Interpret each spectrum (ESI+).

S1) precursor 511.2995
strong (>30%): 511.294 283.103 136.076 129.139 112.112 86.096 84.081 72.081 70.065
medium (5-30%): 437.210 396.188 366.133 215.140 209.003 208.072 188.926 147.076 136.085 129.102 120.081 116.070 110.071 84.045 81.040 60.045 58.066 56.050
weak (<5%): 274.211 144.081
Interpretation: Fragments with one fitting formula: 147.076 C5H11N2O3+, 144.081 C10H10N+, 136.076 C8H10NO+, 129.139 C7H17N2+, 120.081 C8H10N+, 116.070 C5H10NO2+, 112.112 C7H14N+, 86.096 C5H12N+, 84.081 C5H10N+, 84.045 C4H6NO+, 72.081 C4H10N+, 70.065 C4H8N+, 60.045 C2H6NO+, 58.066 C3H8N+, 56.050 C3H6N+. Often a marker: 136.076 (tyrosine immonium), 120.081 (phenylalanine immonium), 86.096 (leucine or isoleucine immonium); isomers are possible. Retention time: 1.5 min.

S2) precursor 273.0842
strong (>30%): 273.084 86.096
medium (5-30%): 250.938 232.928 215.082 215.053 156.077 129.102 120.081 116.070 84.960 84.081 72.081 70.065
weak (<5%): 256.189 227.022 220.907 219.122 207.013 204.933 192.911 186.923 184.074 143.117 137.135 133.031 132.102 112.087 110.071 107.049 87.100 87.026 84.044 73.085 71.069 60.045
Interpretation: Tentative composition C12H14N2NaO4+. This ion alone may not settle the call. (p = 0.65). Retention time: 1.5 min.
Fragment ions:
  60.045: C2H6NO+
  70.065: C4H8N+
  72.081: C4H10N+
  84.044: C4H6NO+
  84.081: C5H10N+
  107.049: C7H7O+
  116.070: C5H10NO2+
  120.081: C8H10N+
  184.074: C10H11NNaO+
  215.082: C12H11N2O2+
  273.084: C12H14N2NaO4+ (precursor)

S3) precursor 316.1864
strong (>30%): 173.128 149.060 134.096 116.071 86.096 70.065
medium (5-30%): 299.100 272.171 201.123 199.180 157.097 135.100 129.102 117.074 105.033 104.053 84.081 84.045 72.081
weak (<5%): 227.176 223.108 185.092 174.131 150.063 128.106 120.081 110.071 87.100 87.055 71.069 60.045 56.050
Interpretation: [M+H]+ of C14H25N3O5; a weak lead is Ser-Leu-Pro, CC(C)CC(NC(=O)C(N)CO)C(=O)N1CCCC1C(=O)O or something close to it. Likely class: Carboxylic acids and derivatives. (p = 0.52). Retention time: 1.5 min.
Structure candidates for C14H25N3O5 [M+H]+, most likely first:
  Ser-Ile-Pro, CCC(C)C(NC(=O)C(N)CO)C(=O)N1CCCC1C(=O)O: 17%
  Ser-Leu-Pro, CC(C)CC(NC(=O)C(N)CO)C(=O)N1CCCC1C(=O)O: 5%
  Ile-Ser-Pro, CCC(C)C(N)C(=O)NC(CO)C(=O)N1CCCC1C(=O)O: 5%
  none of these: 73%
Fragment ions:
  56.050: C3H6N+
  60.045: C2H6NO+
  70.065: C4H8N+
  72.081: C4H10N+
  84.045: C4H6NO+
  84.081: C5H10N+
  86.096: C5H12N+
  105.033: C7H5O+
  110.071: C5H8N3+
  116.071: C5H10NO2+
  129.102: C6H13N2O+
  134.096: C9H12N+
  149.060: C9H9O2+
  157.097: C7H13N2O2+
  173.128: C8H17N2O2+
  185.092: C8H13N2O3+
  199.180: C11H23N2O+
  201.123: C9H17N2O3+

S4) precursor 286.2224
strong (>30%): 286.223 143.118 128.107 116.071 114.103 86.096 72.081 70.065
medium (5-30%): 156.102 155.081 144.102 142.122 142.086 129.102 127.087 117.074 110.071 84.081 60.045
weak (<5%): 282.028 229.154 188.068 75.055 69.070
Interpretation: C13H28N5O2+; most likely C13H27N5O2 as [M+H]+. No structure assigned. Likely class: Carboxylic acids and derivatives. (p = 0.71). Retention time: 1.5 min.
Fragment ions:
  60.045: C2H6NO+
  70.065: C4H8N+
  72.081: C4H10N+
  84.081: C5H10N+
  86.096: C5H12N+
  110.071: C5H8N3+
  114.103: C5H12N3+
  116.071: C5H10NO2+
  127.087: C6H11N2O+
  128.107: C7H14NO+
  129.102: C6H13N2O+
  142.086: C7H12NO2+
  142.122: C8H16NO+
  143.118: C7H15N2O+
  144.102: C7H14NO2+
  155.081: C7H11N2O2+
  156.102: C8H14NO2+
  286.223: C13H28N5O2+ (precursor)

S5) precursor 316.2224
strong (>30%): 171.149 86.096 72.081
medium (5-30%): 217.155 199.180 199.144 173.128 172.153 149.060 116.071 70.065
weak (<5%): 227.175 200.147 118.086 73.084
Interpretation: Likely CC(C)C(N)C(=O)NC(C(=O)NC(C(=O)O)C(C)C)C(C)C or a close isomer (C15H29N3O4, [M+H]+). Likely class: Polypeptides. (p = 0.71). Retention time: 1.6 min.
Structure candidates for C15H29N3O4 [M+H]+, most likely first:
  CC(C)C(N)C(=O)NC(C(=O)NC(C(=O)O)C(C)C)C(C)C: 71%
  none of these: 29%
Fragment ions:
  70.065: C4H8N+
  72.081: C4H10N+
  86.096: C5H12N+
  116.071: C5H10NO2+
  149.060: C9H9O2+
  171.149: C9H19N2O+
  173.128: C8H17N2O2+
  199.144: C10H19N2O2+
  199.180: C11H23N2O+
  217.155: C10H21N2O3+

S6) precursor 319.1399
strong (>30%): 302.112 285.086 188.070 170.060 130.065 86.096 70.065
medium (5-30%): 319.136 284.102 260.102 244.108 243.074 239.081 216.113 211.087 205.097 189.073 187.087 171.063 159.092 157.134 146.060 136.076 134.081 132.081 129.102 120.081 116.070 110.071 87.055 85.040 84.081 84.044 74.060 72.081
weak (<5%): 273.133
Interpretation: Likely Asn-Trp, NC(=O)CC(N)C(=O)NC(Cc1c[nH]c2ccccc12)C(=O)O or a close isomer (C15H18N4O4, [M+H]+). Likely class: Carboxylic acids and derivatives. (p = 0.72). Retention time: 1.5 min.
Structure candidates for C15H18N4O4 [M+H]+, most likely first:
  Asn-Trp, NC(=O)CC(N)C(=O)NC(Cc1c[nH]c2ccccc12)C(=O)O: 72%
  none of these: 28%
Fragment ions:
  70.065: C4H8N+
  72.081: C4H10N+
  74.060: C3H8NO+
  84.044: C4H6NO+
  84.081: C5H10N+
  85.040: C3H5N2O+
  86.096: C5H12N+
  87.055: C3H7N2O+
  110.071: C5H8N3+
  116.070: C5H10NO2+
  120.081: C8H10N+
  129.102: C6H13N2O+
  130.065: C9H8N+
  132.081: C9H10N+
  134.081: C5H12NO3+
  136.076: C8H10NO+
  146.060: C9H8NO+
  159.092: C10H11N2+
  170.060: C11H8NO+
  187.087: C11H11N2O+
  188.070: C11H10NO2+
  205.097: C11H13N2O2+
  211.087: C13H11N2O+
  216.113: C12H14N3O+
  239.081: C14H11N2O2+
  244.108: C13H14N3O2+
  260.102: C13H14N3O3+
  273.133: C14H17N4O2+
  284.102: C15H14N3O3+
  302.112: C15H16N3O4+

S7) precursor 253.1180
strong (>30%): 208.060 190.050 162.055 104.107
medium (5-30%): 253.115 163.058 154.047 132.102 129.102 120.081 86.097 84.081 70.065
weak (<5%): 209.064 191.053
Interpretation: C12H17N2O4+; most likely C12H13NO4 as [M+NH4]+. No structure assigned. (p = 0.86). Retention time: 1.6 min.
Fragment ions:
  70.065: C4H8N+
  84.081: C5H10N+
  86.097: C5H12N+
  120.081: C8H10N+
  129.102: C6H13N2O+
  132.102: C6H14NO2+
  162.055: C9H8NO2+
  190.050: C10H8NO3+
  208.060: C10H10NO4+

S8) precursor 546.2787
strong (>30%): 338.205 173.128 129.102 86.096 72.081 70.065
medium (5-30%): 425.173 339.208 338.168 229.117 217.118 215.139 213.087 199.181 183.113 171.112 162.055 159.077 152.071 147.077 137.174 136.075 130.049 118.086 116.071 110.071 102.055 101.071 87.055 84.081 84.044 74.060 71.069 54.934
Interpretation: Fragments with one fitting formula: 152.071 C8H10NO2+, 130.049 C5H8NO3+, 118.086 C5H12NO2+, 116.071 C5H10NO2+, 110.071 C5H8N3+, 102.055 C4H8NO2+, 101.071 C4H9N2O+, 87.055 C3H7N2O+, 86.096 C5H12N+, 84.081 C5H10N+, 84.044 C4H6NO+, 74.060 C3H8NO+, 72.081 C4H10N+, 70.065 C4H8N+. Often a marker: 86.096 (leucine or isoleucine immonium), 84.081 (lysine or pipecolate immonium), 70.065 (proline immonium); isomers are possible. Retention time: 1.5 min.

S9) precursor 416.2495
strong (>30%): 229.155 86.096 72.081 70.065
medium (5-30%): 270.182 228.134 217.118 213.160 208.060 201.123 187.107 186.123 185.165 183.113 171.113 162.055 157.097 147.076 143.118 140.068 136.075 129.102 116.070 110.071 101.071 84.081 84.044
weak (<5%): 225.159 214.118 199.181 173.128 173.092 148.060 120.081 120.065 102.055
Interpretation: C18H34N5O6+; most likely C18H33N5O6 as [M+H]+. No structure assigned. (p = 0.88). Retention time: 1.5 min.
Fragment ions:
  70.065: C4H8N+
  72.081: C4H10N+
  84.044: C4H6NO+
  84.081: C5H10N+
  86.096: C5H12N+
  101.071: C4H9N2O+
  102.055: C4H8NO2+
  110.071: C5H8N3+
  116.070: C5H10NO2+
  129.102: C6H13N2O+
  136.075: C8H10NO+
  143.118: C7H15N2O+
  147.076: C5H11N2O3+
  157.097: C7H13N2O2+
  162.055: C9H8NO2+
  171.113: C8H15N2O2+
  173.092: C7H13N2O3+
  173.128: C8H17N2O2+
  183.113: C9H15N2O2+
  185.165: C10H21N2O+
  186.123: C8H16N3O2+
  187.107: C8H15N2O3+
  199.181: C11H23N2O+
  201.123: C9H17N2O3+
  208.060: C10H10NO4+
  213.160: C11H21N2O2+
  214.118: C9H16N3O3+
  217.118: C9H17N2O4+
  225.159: C12H21N2O2+
  228.134: C10H18N3O3+
  229.155: C11H21N2O3+
  270.182: C13H24N3O3+

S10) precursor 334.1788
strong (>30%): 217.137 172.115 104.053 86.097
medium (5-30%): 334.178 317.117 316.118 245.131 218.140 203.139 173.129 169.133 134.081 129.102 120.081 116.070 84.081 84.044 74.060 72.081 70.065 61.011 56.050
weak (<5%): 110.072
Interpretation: [M+H]+ of C14H27N3O4S; a weak lead is Met-Leu-Ala, CSCCC(N)C(=O)NC(CC(C)C)C(=O)NC(C)C(=O)O or something close to it. (p = 0.51). Retention time: 1.5 min.
Structure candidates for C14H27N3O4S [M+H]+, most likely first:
  Met-Leu-Ala, CSCCC(N)C(=O)NC(CC(C)C)C(=O)NC(C)C(=O)O: 14%
  Met-Ile-Ala, CCC(C)C(NC(=O)C(N)CCSC)C(=O)NC(C)C(=O)O: 9%
  none of these: 77%
Fragment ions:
  56.050: C3H6N+
  61.011: C2H5S+
  70.065: C4H8N+
  72.081: C4H10N+
  74.060: C3H8NO+
  84.044: C4H6NO+
  84.081: C5H10N+
  86.097: C5H12N+
  104.053: C4H10NS+
  116.070: C5H10NO2+
  120.081: C8H10N+
  129.102: C6H13N2O+
  134.081: C5H12NO3+
  169.133: C9H17N2O+
  172.115: C9H18NS+
  173.129: C8H17N2O2+
  203.139: C9H19N2O3+
  217.137: C10H21N2OS+
  245.131: C11H21N2O2S+
  334.178: C14H28N3O4S+ (precursor)

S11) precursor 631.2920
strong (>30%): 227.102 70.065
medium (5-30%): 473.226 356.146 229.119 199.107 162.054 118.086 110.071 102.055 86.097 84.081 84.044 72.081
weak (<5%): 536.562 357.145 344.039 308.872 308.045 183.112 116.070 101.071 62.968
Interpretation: Tentative composition C26H51N2O11S2+. This ion alone may not settle the call. (p = 0.70). Retention time: 1.5 min.
Fragment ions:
  70.065: C4H8N+
  72.081: C4H10N+
  84.044: C4H6NO+
  84.081: C5H10N+
  86.097: C5H12N+
  102.055: C4H8NO2+
  116.070: C5H10NO2+
  118.086: C5H12NO2+
  162.054: C9H8NO2+
  183.112: C9H15N2O2+
  199.107: C9H15N2O3+
  227.102: C10H15N2O4+
  229.119: C10H17N2O4+

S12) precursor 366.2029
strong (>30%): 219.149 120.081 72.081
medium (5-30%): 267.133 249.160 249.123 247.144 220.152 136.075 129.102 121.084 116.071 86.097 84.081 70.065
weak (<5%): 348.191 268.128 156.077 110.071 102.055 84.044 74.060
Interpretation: [M+H]+ of C18H27N3O5; a weak lead is Val-Phe-Thr, CC(C)C(N)C(=O)NC(Cc1ccccc1)C(=O)NC(C(=O)O)C(C)O or something close to it. Likely class: Polypeptides. (p = 0.70). Retention time: 1.5 min.
Structure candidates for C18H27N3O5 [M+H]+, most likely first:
  Val-Phe-Thr, CC(C)C(N)C(=O)NC(Cc1ccccc1)C(=O)NC(C(=O)O)C(C)O: 70%
  none of these: 30%
Fragment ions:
  70.065: C4H8N+
  72.081: C4H10N+
  74.060: C3H8NO+
  84.044: C4H6NO+
  84.081: C5H10N+
  86.097: C5H12N+
  102.055: C4H8NO2+
  110.071: C5H8N3+
  116.071: C5H10NO2+
  120.081: C8H10N+
  129.102: C6H13N2O+
  136.075: C8H10NO+
  156.077: C6H10N3O2+
  219.149: C13H19N2O+
  247.144: C14H19N2O2+
  249.123: C13H17N2O3+
  249.160: C14H21N2O2+
  267.133: C13H19N2O4+

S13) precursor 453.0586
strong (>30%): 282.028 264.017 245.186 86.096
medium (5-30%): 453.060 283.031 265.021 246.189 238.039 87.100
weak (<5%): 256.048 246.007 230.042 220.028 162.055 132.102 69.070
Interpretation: Fragments with one fitting formula: 86.096 C5H12N+. Often a marker: 86.096 (leucine or isoleucine immonium); isomers are possible. Formula candidates: C18H17N2O10S+, score 0.13. Retention time: 1.6 min.

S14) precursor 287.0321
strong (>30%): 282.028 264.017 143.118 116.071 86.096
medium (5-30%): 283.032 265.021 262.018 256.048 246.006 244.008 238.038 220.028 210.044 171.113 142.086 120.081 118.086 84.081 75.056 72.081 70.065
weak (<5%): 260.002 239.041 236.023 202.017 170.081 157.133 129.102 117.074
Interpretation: Fragments with one fitting formula: 120.081 C8H10N+, 86.096 C5H12N+, 84.081 C5H10N+, 75.056 C2H7N2O+, 72.081 C4H10N+, 70.065 C4H8N+. Often a marker: 86.096 (leucine or isoleucine immonium), 70.065 (proline immonium); isomers are possible. Retention time: 1.6 min.

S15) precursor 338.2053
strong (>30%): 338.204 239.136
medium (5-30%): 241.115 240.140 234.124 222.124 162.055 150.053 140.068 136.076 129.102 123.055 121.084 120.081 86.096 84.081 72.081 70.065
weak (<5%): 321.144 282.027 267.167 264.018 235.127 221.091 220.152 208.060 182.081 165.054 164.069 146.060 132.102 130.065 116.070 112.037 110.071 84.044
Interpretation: C15H29N3NaO4+; most likely C15H29N3O4 as [M+Na]+. No structure assigned. This scan alone may not settle the call. (p = 0.84). Retention time: 1.6 min.
Fragment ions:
  70.065: C4H8N+
  72.081: C4H10N+
  84.044: C4H6NO+
  84.081: C5H10N+
  86.096: C5H12N+
  110.071: C5H8N3+
  112.037: C3H7NNaO2+
  116.070: C5H10NO2+
  120.081: C8H10N+
  123.055: C6H7N2O+
  129.102: C6H13N2O+
  130.065: C9H8N+
  132.102: C6H14NO2+
  136.076: C8H10NO+
  140.068: C5H11NNaO2+
  146.060: C9H8NO+
  150.053: C6H9NNaO2+
  162.055: C9H8NO2+
  165.054: C9H9O3+
  182.081: C9H12NO3+
  239.136: C10H20N2NaO3+
  241.115: C9H18N2NaO4+
  267.167: C12H24N2NaO3+
  338.204: C15H29N3NaO4+ (precursor)

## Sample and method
Sample origin: Mus musculus
Mass spectrometer: Q Exactive
Study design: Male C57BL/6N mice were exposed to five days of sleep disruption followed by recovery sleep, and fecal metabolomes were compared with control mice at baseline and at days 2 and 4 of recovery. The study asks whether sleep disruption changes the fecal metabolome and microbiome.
Strain: C57BL/6N
Method: C18 UHPLC, Q Exactive, positive mode
Material: feces
Data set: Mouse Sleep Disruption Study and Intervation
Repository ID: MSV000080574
